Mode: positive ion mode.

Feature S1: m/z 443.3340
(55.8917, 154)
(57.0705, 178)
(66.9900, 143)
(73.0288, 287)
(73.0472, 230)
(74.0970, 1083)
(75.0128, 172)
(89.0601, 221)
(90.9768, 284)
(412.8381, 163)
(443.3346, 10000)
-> Ion formula C23H48NaO6+; adduct and structure open. Another ion of the same compound would help confirm this. Observed at 13.4 min.

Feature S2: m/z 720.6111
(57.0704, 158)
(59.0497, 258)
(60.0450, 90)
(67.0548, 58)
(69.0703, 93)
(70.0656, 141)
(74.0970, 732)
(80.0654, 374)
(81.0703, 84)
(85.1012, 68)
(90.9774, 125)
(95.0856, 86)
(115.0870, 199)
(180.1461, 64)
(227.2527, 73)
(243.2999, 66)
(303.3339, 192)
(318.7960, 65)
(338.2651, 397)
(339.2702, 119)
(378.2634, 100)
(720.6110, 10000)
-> Small ions: 115.0870 C5H11N2O+, 95.0856 C7H11+, 85.1012 C6H13+, 74.0970 C4H12N+, 70.0656 C4H8N+, 69.0703 C5H9+, 67.0548 C5H7+, 60.0450 C2H6NO+, 59.0497 C3H7O+, 57.0704 C4H9+. Often a marker: 70.0656 (proline immonium); isomers are possible. No confident formula. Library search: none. Observed at 13.4 min.

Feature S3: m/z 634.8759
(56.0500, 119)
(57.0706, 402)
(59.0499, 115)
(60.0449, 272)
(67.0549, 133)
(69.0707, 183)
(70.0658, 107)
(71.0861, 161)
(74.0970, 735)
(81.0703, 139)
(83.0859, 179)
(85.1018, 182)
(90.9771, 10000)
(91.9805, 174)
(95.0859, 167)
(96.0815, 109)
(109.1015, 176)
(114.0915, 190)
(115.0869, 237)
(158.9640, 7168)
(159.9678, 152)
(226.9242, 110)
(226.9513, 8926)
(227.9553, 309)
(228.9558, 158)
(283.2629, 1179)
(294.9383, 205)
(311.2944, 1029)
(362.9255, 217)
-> Reads as inorganic or metal-containing ion. Confidence 0.80. Observed at 13.4 min.

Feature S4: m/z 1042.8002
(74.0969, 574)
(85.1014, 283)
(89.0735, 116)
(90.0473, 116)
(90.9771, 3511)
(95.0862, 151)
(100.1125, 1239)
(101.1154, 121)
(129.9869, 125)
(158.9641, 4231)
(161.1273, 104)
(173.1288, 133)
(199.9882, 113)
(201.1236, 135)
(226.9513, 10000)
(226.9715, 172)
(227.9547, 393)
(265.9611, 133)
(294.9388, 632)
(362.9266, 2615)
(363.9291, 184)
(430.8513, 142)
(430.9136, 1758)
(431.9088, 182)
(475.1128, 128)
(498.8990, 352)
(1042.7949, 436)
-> Probably not a sample metabolite as such: salt cluster ion, C15H11O26F6Na14+. Confidence 0.90. Observed at 13.4 min.

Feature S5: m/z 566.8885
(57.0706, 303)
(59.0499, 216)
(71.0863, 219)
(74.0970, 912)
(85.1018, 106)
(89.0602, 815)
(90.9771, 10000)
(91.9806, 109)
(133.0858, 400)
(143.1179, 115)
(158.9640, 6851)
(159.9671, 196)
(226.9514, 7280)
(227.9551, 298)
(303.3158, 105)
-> Reads as inorganic or metal-containing ion. Confidence 0.80. Observed at 13.4 min.

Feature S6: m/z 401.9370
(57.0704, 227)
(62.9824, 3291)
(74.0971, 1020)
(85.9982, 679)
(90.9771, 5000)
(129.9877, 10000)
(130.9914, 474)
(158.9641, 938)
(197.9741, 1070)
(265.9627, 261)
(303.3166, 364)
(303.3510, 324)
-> Reads as inorganic or metal-containing ion. Confidence 0.80. Observed at 13.5 min.

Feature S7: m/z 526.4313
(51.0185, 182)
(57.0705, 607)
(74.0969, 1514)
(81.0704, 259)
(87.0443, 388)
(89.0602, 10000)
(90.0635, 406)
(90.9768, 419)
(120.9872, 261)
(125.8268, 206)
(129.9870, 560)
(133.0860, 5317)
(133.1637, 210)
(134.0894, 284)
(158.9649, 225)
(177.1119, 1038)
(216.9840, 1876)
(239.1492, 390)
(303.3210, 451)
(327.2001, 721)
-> Ion formula probably C27H60NO8+. Confidence 0.62. Observed at 13.4 min.
Peaks:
- m/z 57.0705 C4H9+
Ranked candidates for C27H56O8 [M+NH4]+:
- CCCCCCCCCCCCCOCCOCCOCCOCCOCCOCCOCCO 24%
- CC(C)CCCCCCCCCCOCCOCCOCCOCCOCCOCCOCCO 3%
- CCCCCCCCCCCC(C)OCCOCCOCCOCCOCCOCCOCCO (in silico) 3%
- not listed 70%

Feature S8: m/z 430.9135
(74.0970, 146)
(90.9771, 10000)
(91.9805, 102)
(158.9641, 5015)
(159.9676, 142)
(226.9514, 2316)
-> Probably not a sample metabolite as such: salt cluster ion, C6H6O12Na7+. Confidence 0.84. Observed at 13.4 min.

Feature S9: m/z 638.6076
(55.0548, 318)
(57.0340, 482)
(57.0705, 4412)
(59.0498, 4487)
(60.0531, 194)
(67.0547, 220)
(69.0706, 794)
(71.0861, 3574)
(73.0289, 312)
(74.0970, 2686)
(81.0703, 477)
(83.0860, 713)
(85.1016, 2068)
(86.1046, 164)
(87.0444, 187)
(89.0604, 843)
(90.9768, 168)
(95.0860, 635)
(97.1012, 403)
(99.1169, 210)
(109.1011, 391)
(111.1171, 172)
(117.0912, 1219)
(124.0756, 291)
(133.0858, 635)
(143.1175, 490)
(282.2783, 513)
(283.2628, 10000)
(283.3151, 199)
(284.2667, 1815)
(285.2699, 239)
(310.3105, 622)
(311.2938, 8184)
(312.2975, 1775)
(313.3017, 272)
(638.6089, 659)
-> Ion formula probably C40H80NO4+. Observed at 13.4 min.

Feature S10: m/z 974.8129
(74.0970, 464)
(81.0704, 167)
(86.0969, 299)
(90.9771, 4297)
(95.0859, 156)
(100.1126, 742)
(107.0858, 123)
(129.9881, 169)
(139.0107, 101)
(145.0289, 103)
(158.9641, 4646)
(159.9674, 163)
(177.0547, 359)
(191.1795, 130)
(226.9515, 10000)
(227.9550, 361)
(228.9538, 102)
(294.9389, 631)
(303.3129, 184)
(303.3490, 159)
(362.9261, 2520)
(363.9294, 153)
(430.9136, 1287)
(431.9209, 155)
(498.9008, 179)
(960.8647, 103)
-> Probably not a sample metabolite as such: salt cluster ion, C14H10O24F6Na13+. Confidence 0.88. Observed at 13.3 min.

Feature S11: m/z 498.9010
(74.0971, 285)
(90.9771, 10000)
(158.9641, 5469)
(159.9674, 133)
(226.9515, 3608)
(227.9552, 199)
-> Probably not a sample metabolite as such: salt cluster ion, C7H3O10F6Na6+. Confidence 0.96. Observed at 13.4 min.

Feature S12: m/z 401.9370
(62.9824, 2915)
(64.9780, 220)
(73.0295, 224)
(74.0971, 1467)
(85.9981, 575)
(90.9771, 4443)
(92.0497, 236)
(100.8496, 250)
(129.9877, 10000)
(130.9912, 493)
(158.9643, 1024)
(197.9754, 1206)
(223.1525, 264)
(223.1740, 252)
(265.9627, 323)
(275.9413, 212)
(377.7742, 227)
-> Reads as inorganic or metal-containing ion. Confidence 0.80. Observed at 13.4 min.

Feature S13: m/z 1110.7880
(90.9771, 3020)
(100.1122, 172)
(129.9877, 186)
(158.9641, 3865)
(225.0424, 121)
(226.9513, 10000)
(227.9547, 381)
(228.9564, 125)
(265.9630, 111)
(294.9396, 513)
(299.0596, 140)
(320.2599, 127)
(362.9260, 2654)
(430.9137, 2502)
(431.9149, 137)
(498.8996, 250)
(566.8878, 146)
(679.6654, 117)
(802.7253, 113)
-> Probably not a sample metabolite as such: salt cluster ion, C16H12O28F6Na15+. Confidence 0.89. Observed at 13.4 min.

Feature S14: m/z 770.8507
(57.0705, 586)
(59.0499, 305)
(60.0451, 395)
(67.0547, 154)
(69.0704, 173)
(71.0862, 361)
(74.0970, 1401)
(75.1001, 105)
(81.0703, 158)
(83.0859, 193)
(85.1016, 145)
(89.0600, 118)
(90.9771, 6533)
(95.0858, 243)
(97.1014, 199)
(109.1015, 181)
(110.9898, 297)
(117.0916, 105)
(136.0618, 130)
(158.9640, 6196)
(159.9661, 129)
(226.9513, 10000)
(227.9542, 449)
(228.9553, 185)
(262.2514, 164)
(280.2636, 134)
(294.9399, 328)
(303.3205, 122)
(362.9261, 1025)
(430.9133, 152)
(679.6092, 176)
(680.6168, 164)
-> Small ions: 74.0970 C4H12N+, 57.0705 C4H9+. No confident formula. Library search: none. Observed at 13.4 min.

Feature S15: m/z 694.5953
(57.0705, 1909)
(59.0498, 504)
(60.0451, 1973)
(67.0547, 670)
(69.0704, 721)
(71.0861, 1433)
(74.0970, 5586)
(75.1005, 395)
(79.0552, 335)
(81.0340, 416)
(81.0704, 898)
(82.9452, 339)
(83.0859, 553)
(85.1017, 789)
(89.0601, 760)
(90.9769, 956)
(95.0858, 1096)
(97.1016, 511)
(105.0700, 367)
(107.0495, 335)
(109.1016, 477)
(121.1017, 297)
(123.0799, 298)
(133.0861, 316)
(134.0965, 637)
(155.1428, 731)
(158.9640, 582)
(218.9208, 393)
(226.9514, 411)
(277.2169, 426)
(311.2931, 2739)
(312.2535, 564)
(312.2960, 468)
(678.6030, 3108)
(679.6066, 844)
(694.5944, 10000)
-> Small ions: 134.0965 C9H12N+, 133.0861 C6H13O3+, 121.1017 C9H13+, 109.1016 C8H13+, 107.0495 C7H7O+, 105.0700 C8H9+, 97.1016 C7H13+, 95.0858 C7H11+, 89.0601 C4H9O2+, 85.1017 C6H13+, 83.0859 C6H11+, 81.0704 C6H9+, 81.0340 C5H5O+, 74.0970 C4H12N+, 71.0861 C5H11+, 69.0704 C5H9+, 67.0547 C5H7+, 60.0451 C2H6NO+, 59.0498 C3H7O+, 57.0705 C4H9+. No confident formula. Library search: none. Observed at 13.3 min.

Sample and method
Source given for the study: environmental samples
MS platform: Q Exactive HF
Preparation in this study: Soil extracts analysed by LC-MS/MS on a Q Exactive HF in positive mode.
Setting: forest
Method: positive mode LC-MS/MS, Q Exactive HF
Material: forest soil
Project: Tuebingen Forest Soil Meta-Metabolome
Repository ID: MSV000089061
